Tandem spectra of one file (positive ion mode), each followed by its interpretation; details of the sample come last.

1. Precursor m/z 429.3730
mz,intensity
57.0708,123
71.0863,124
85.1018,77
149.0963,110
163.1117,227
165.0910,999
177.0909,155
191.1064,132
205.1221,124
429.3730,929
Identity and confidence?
Likely formula C29H48O2 ([M+H]+, ion C29H49O2+). Likely class: Prenol lipids. RT 850 s.
Possible structures for C29H48O2 [M+H]+ (probability): 30% C=C(C)CCCC(C)CCCC(C)CCCC1(C)CCc2c(C)c(O)c(C)c(C)c2O1; 3% C=C(C)C(CCC(C)CCCC(C)C)CCC1(C)CCc2c(C)c(O)c(C)c(C)c2O1; 67% other
Assigned peaks: 429.3730 C29H49O2+ precursor; 191.1064 C12H15O2+; 177.0909 C11H13O2+; 165.0910 C10H13O2+; 163.1117 C11H15O+; 149.0963 C10H13O+; 85.1018 C6H13+; 71.0863 C5H11+; 57.0708 C4H9+

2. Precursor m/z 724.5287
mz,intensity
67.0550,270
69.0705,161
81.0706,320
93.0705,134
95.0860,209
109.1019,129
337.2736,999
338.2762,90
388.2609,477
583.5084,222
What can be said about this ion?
Composition C41H75NO7P+; not identified further. RT 854 s.

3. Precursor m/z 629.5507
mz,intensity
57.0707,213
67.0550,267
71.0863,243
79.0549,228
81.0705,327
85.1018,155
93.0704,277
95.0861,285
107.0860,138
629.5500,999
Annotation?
Best ion formula, uncertain: C41H73O4+. RT 855 s.
Assigned peaks: 629.5500 C41H73O4+ precursor; 107.0860 C8H11+; 95.0861 C7H11+; 93.0704 C7H9+; 85.1018 C6H13+; 81.0705 C6H9+; 79.0549 C6H7+; 71.0863 C5H11+; 67.0550 C5H7+; 57.0707 C4H9+

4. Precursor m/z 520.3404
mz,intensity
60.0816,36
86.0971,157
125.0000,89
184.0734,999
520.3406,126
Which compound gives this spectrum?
Likely the lipid LPC 18:2 (C26H50NO7P, [M+H]+). RT 865 s.
Assigned peaks: 520.3406 C26H51NO7P+ precursor; 184.0734 C5H15NO4P+; 125.0000 C2H6O4P+; 86.0971 C5H12N+

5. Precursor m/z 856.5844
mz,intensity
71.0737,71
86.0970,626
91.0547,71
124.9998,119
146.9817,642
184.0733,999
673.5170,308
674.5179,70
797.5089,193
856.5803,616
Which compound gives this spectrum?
Fragments with one fitting formula: 91.0547 C7H7+, 86.0970 C5H12N+. RT 873 s.

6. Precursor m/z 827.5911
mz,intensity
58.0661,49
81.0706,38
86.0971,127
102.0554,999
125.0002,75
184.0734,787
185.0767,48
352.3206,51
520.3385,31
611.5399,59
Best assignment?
Fragments with one fitting formula: 102.0554 C4H8NO2+, 86.0971 C5H12N+. RT 874 s.

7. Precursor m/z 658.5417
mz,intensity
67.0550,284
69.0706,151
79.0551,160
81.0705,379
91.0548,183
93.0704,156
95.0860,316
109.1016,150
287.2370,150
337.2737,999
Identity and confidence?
Composition C41H72NO5+; not identified further. Likely class: Glycerolipids. RT 890 s.
Assigned peaks: 109.1016 C8H13+; 95.0860 C7H11+; 93.0704 C7H9+; 91.0548 C7H7+; 81.0705 C6H9+; 79.0551 C6H7+; 69.0706 C5H9+; 67.0550 C5H7+

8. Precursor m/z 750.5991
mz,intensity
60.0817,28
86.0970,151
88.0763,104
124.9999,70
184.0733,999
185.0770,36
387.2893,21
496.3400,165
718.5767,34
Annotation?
Fragments with one fitting formula: 88.0763 C4H10NO+, 86.0970 C5H12N+. RT 895 s.

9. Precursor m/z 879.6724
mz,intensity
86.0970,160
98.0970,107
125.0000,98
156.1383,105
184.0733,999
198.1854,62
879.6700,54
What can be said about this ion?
Fragments with one fitting formula: 98.0970 C6H12N+, 86.0970 C5H12N+. RT 897 s.

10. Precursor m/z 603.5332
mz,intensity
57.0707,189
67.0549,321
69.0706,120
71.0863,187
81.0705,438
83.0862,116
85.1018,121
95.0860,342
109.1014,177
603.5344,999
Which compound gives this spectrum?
Likely formula C39H72O5 ([M+H-H2O]+, ion C39H71O4+). Likely class: Glycerolipids. RT 906 s.
Assigned peaks: 603.5344 C39H71O4+ precursor; 109.1014 C8H13+; 95.0860 C7H11+; 85.1018 C6H13+; 83.0862 C6H11+; 81.0705 C6H9+; 71.0863 C5H11+; 69.0706 C5H9+; 67.0549 C5H7+; 57.0707 C4H9+

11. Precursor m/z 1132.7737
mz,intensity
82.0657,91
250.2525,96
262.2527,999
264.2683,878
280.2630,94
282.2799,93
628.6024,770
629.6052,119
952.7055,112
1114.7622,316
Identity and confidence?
Likely formula C60H109NO18 ([M+H]+, ion C60H110NO18+). RT 912 s.

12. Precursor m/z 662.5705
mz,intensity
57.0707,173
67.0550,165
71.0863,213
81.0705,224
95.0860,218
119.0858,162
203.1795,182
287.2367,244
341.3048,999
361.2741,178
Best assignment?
Best ion formula, uncertain: C41H76NO5+. RT 956 s.
Assigned peaks: 361.2741 C23H37O3+; 203.1795 C15H23+; 119.0858 C9H11+; 95.0860 C7H11+; 81.0705 C6H9+; 71.0863 C5H11+; 67.0550 C5H7+; 57.0707 C4H9+

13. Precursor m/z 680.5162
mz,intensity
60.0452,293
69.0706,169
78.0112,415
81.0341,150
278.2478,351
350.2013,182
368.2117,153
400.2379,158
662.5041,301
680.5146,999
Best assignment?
Fragments with one fitting formula: 81.0341 C5H5O+. RT 963 s.

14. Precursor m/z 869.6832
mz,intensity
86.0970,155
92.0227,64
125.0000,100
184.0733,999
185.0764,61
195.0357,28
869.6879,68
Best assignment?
Likely the lipid PC 42:3 (C50H94NO8P, [M+H]+). What was isolated is the M+1 isotope of that ion. RT 970 s.

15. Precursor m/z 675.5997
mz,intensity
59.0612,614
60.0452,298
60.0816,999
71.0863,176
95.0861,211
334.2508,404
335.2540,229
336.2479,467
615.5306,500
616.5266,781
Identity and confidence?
Fragments with one fitting formula: 95.0861 C7H11+, 71.0863 C5H11+. RT 976 s.

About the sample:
Organism or sample type: Homo sapiens
Acquired on: Q-Exactive MS
Study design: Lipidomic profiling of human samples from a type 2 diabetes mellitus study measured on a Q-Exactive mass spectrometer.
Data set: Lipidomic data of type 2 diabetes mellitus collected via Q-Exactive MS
Tags: metabolomics
